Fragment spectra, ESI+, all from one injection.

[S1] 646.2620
646.2596  10000 "C34H41NNaO10+ precursor"
587.2401  388
586.2422  2976 "C34H36NO8+"
523.2178  289
463.2107  442 "C28H31O6+"
407.1789  385 "C23H28NaO5+"
311.1646  291
293.1521  859 "C20H21O2+"
265.1559  312
263.1413  994 "C19H19O+"
235.1435  410
221.1315  576 "C17H17+"
173.0923  370 "C10H14NaO+"
146.0199  883 "C6H5NNaO2+"
Interpretation: Ion C34H41NNaO10+, likely [M+Na]+ of C34H41NO10; structure open. Another ion of the same compound would help confirm this. RT 5.9 min.

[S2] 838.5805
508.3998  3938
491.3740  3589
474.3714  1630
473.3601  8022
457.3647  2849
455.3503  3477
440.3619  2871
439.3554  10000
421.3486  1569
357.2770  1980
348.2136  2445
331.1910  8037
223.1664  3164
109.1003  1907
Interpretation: Fragments with one fitting formula: 109.1003 C8H13+. No confident formula. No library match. RT 6.0 min.

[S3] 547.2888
399.2157  1327 "C24H31O5+"
341.1775  1340 "C14H29O9+"
311.1617  3164 "C20H23O3+"
293.1537  2090 "C20H21O2+"
283.1667  2179 "C19H23O2+"
271.1353  1603
265.1570  1729 "C19H21O+"
254.1250  1338
253.1220  10000 "C17H17O2+"
245.1523  4788 "C16H21O2+"
225.1261  2164 "C16H17O+"
223.1118  3662 "C16H15O+"
211.1133  1681
175.1111  3662 "C12H15O+"
Interpretation: Ion formula probably C30H43O9+. RT 6.3 min.

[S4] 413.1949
353.1729  3286 "C22H25O4+"
311.1636  2739 "C20H23O3+"
294.1593  1266
293.1531  10000 "C20H21O2+"
283.1690  1058 "C19H23O2+"
275.1435  1671
265.1575  4373 "C19H21O+"
263.1428  4705 "C19H19O+"
251.1418  2883 "C18H19O+"
247.1468  1420 "C19H19+"
245.1311  1005 "C19H17+"
235.1467  1406 "C18H19+"
223.1484  2042 "C17H19+"
221.1310  1252 "C17H17+"
Interpretation: Ion C24H29O6+, likely [M+H]+ of C24H28O6; structure open. RT 6.4 min.

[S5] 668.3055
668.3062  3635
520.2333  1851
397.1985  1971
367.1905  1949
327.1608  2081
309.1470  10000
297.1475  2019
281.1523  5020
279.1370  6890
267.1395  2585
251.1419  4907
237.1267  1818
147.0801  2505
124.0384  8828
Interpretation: Formula candidates: C36H46NO11+, score 0.29. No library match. RT 6.4 min.

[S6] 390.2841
331.1886  831
314.2389  418
313.2362  4504 "C18H33O4+"
296.2289  1465
295.2255  10000 "C18H31O3+"
277.2144  685 "C18H29O2+"
263.2342  687 "C18H31O+"
254.2172  494
253.2153  3823 "C16H29O2+"
235.2048  3945
217.1936  890
135.1172  813
121.0994  603
97.1012  403 "C7H13+"
Interpretation: Ion formula probably C20H40NO6+. RT 6.0 min.

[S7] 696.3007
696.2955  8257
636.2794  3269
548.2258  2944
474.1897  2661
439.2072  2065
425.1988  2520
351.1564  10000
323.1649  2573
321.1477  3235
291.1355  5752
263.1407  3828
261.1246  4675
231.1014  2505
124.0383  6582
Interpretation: Mass differences fit C2H4O2 to 636.2794. Formula candidates: C37H46NO12+, score 0.22. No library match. RT 5.8 min.

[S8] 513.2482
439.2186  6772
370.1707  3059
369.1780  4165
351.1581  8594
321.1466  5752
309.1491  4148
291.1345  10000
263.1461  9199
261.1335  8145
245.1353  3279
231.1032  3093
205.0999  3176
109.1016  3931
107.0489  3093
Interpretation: Fragments with one fitting formula: 109.1016 C8H13+, 107.0489 C7H7O+. No confident formula. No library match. RT 6.4 min.

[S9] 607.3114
381.2037  1488 "C24H29O4+"
371.2204  1226 "C23H31O4+"
343.1885  1261 "C21H27O4+"
341.1740  1252 "C21H25O4+"
311.1634  2708 "C20H23O3+"
293.1535  2377 "C20H21O2+"
283.1683  4739 "C19H23O2+"
265.1587  1953 "C19H21O+"
253.1216  10000 "C17H17O2+"
245.1522  1863 "C16H21O2+"
225.1263  2664 "C16H17O+"
223.1114  1440 "C16H15O+"
211.1118  1880 "C15H15O+"
175.1113  2844 "C12H15O+"
Interpretation: Ion formula probably C32H47O11+. Another ion of the same compound would help confirm this. RT 6.2 min.

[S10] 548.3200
531.3013  355
355.1878  556 "C22H27O4+"
314.1795  1079
313.1779  10000 "C20H25O3+"
295.1683  2374 "C20H23O2+"
285.1845  489 "C19H25O2+"
283.1687  397
277.1588  427 "C20H21O+"
267.1739  1139 "C19H23O+"
253.1550  583
251.1438  367
237.1614  351
225.1270  358
133.0998  401
Interpretation: Ion formula probably C30H46NO8+. RT 6.0 min.

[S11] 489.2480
473.3639  451
471.3490  437
455.3504  672
341.1735  523 "C21H25O4+"
271.1331  645 "C17H19O3+"
254.1263  1160
253.1219  10000 "C17H17O2+"
235.1124  533
225.1270  1855 "C16H17O+"
211.1113  1573 "C15H15O+"
207.1158  663 "C16H15+"
183.1159  492 "C14H15+"
181.0993  419 "C14H13+"
133.0638  1059 "C9H9O+"
Interpretation: Ion formula probably C27H37O8+. RT 6.3 min.

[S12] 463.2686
316.1992  1252
315.1942  10000 "C20H27O3+"
297.1841  3740 "C20H25O2+"
287.1994  6177 "C19H27O2+"
285.1831  1973 "C19H25O2+"
269.1901  5620 "C19H25O+"
267.1743  1963 "C19H23O+"
257.1898  1975 "C18H25O+"
255.1734  2905 "C18H23O+"
243.1738  1331 "C17H23O+"
241.1955  1099
227.1429  1393 "C16H19O+"
163.1463  1503
125.0595  1755 "C7H9O2+"
Interpretation: Ion C26H39O7+, likely [M+H]+ of C26H38O7; structure open. RT 6.3 min.

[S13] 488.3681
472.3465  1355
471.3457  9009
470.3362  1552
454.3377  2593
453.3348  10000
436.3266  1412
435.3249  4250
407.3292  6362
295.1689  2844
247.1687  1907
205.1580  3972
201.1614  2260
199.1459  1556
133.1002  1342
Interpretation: No confident formula. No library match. RT 5.8 min.

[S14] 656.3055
596.2834  5581 "C33H42NO9+"
526.2396  2473 "C29H36NO8+"
473.2583  2585 "C23H39NO9+•"
399.2123  3047 "C24H31O5+"
329.1729  2185 "C20H25O4+"
311.1620  6621 "C20H23O3+"
293.1519  10000 "C20H21O2+"
283.1691  4189 "C19H23O2+"
281.1533  3093 "C19H21O2+"
265.1577  4578 "C19H21O+"
263.1436  5264
251.1412  2734 "C18H19O+"
247.1478  2729 "C19H19+"
124.0391  9321
Interpretation: Ion formula probably C35H46NO11+. RT 6.0 min.

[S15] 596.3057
343.1535  4177 "C20H23O5+"
337.1929  4932
303.1973  6313 "C22H25N+•"
267.1379  4363 "C18H19O2+"
255.1362  3743 "C17H19O2+"
229.0837  4807 "C14H13O3+"
201.0921  5078
173.0963  6392 "C12H13O+"
172.0853  10000
161.0954  3105 "C11H13O+"
155.0838  7783 "C12H11+"
147.0830  4922
121.1027  3171
109.0649  3086 "C7H9O+"
Interpretation: Ion formula probably C30H46NO11+. Another ion of the same compound would help confirm this. RT 6.5 min.

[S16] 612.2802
612.2772  1765 "C33H42NO10+ precursor"
418.2010  4097 "C26H28NO4+"
313.1790  1854 "C20H25O3+"
296.1709  1543
295.1673  10000 "C20H23O2+"
277.1591  1744 "C20H21O+"
267.1723  6211 "C19H23O+"
265.1600  2250
253.1560  2944 "C18H21O+"
237.1624  3408 "C18H21+"
195.1166  3579 "C15H15+"
175.1113  2140 "C12H15O+"
133.0991  2661
124.0396  8315 "C6H6NO2+"
Interpretation: Ion formula probably C33H42NO10+. RT 5.9 min.

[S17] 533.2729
515.2612  1293 "C29H39O8+"
314.1871  1179 "C20H26O3+•"
313.1769  1320 "C20H25O3+"
311.1638  4414 "C20H23O3+"
293.1549  1533
283.1680  1603 "C19H23O2+"
265.1570  1482 "C19H21O+"
253.1207  10000 "C17H17O2+"
241.1237  1301
231.1380  2827 "C15H19O2+"
225.1248  1333
223.1098  2350 "C16H15O+"
181.1028  1213
175.1110  3296 "C12H15O+"
Interpretation: Ion C29H41O9+, likely [M+H]+ of C29H40O9; structure open. RT 5.9 min.

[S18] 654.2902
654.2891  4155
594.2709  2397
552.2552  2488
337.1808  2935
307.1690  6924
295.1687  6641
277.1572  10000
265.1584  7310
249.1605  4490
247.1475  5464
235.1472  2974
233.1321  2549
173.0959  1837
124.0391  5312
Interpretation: Fragments with one fitting formula: 124.0391 C6H6NO2+. Formula candidates: C30H49NNaO11S+, score 0.14. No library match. RT 6.2 min.

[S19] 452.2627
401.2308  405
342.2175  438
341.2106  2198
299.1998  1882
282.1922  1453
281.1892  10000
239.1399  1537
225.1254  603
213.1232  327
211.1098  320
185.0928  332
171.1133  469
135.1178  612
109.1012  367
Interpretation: Ion C24H38NO7+, likely [M+NH4]+ of C24H34O7; structure open. Much of the strong signal is not assigned to this ion. RT 6.1 min.

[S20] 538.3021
521.2717  10000 "C28H41O9+"
461.2491  3020 "C26H37O7+"
315.1935  1794 "C20H27O3+"
313.1765  5674 "C20H25O3+"
298.1821  1660
297.1830  4861 "C20H25O2+"
295.1663  3999 "C20H23O2+"
285.1821  3977 "C19H25O2+"
279.1731  1774 "C20H23O+"
269.1874  1958 "C19H25O+"
267.1752  4353
253.1561  2123 "C18H21O+"
175.1123  1600
107.0862  1648
Interpretation: Ion formula probably C28H44NO9+. RT 5.9 min.

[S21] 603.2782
395.1831  2205 "C24H27O5+"
367.1530  1364 "C22H23O5+"
325.1463  2703 "C13H25O9+"
313.1778  1843 "C20H25O3+"
307.1309  8779 "C20H19O3+"
295.1328  1100 "C19H19O3+"
289.1206  1175 "C20H17O2+"
279.1343  2881
277.1218  10000 "C19H17O2+"
251.1444  1100
249.1271  1915 "C18H17O+"
237.1261  1131 "C17H17O+"
235.1119  1931 "C17H15O+"
231.1154  1311 "C18H15+"
Interpretation: Ion formula probably C32H43O11+. RT 6.1 min.

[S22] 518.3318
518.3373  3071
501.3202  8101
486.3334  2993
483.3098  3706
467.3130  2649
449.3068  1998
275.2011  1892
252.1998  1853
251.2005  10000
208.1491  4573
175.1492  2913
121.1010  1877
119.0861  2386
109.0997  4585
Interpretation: No confident formula. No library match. RT 6.2 min.

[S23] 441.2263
441.2251  2504 "C26H33O6+ precursor"
381.2063  1879 "C24H29O4+"
353.1732  1764 "C22H25O4+"
311.1606  1845
294.1589  1646 "C20H22O2+•"
293.1524  10000 "C20H21O2+"
281.1559  2579
275.1431  1764 "C20H19O+"
265.1612  2228
263.1428  7257 "C19H19O+"
251.1409  1967 "C18H19O+"
235.1463  1650 "C18H19+"
223.1500  1226
219.1160  1463 "C17H15+"
Interpretation: Ion formula probably C26H33O6+. This scan alone may not settle the call. RT 6.5 min.

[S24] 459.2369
459.2372  6274 "C26H35O7+ precursor"
311.1649  5566
293.1523  5557 "C20H21O2+"
283.1690  7324 "C19H23O2+"
265.1574  7446 "C19H21O+"
251.1271  2423 "C14H19O4+"
243.1371  3596 "C16H19O2+"
225.1260  10000 "C16H17O+"
223.1061  1555
197.1335  1388
181.0855  4048 "C10H13O3+"
175.1115  1348 "C12H15O+"
153.0907  3054 "C9H13O2+"
135.0803  2705 "C9H11O+"
Interpretation: Ion formula probably C26H35O7+. RT 6.2 min.

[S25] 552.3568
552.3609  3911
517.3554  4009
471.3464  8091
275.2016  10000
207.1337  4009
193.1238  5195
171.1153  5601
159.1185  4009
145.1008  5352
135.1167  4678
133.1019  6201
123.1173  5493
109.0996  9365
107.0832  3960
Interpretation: Fragments with one fitting formula: 171.1153 C13H15+, 145.1008 C11H13+, 135.1167 C10H15+. No confident formula. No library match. RT 6.5 min.

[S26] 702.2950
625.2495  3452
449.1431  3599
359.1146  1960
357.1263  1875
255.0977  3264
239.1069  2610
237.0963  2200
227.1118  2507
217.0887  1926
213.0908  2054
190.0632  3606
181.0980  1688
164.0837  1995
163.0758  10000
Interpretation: No confident formula. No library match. RT 6.5 min.

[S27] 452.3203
452.3210  3833 "C22H46NO8+ precursor"
436.3023  819
435.2961  5581
318.1979  1112
317.1957  10000
291.1790  835 "C14H27O6+"
273.1680  3997
255.1581  3386
217.1068  3962 "C10H17O5+"
163.1325  7856 "C8H19O3+"
157.0860  1058 "C8H13O3+"
155.0699  2966 "C8H11O3+"
145.1216  7065 "C8H17O2+"
89.0587  1498 "C4H9O2+"
Interpretation: Composition C22H46NO8+; not identified further. RT 6.4 min.

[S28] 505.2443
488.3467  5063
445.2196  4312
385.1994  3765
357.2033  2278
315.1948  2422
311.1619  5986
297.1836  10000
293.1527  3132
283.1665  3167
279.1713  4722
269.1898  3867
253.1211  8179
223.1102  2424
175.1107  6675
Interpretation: Formula candidates: C27H37O9+, score 0.10. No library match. RT 5.8 min.

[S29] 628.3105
568.2838  2048
385.2342  1638 "C24H33O4+"
339.1917  1987
315.1928  2428 "C20H27O3+"
297.1837  7837 "C20H25O2+"
279.1724  5815 "C20H23O+"
269.1854  1971
267.1733  4226 "C19H23O+"
251.1786  1866 "C19H23+"
249.1648  2532
237.1268  1890 "C17H17O+"
225.1286  1572
195.1164  2273 "C15H15+"
124.0384  10000
Interpretation: Ion formula probably C34H46NO10+. RT 6.5 min.

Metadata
Source: Euphorbia myrsinites
MS platform: Maxis II q-TOF
Preparation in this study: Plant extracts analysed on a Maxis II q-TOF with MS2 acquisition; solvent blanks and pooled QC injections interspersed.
Title: Various plant parts
Accession: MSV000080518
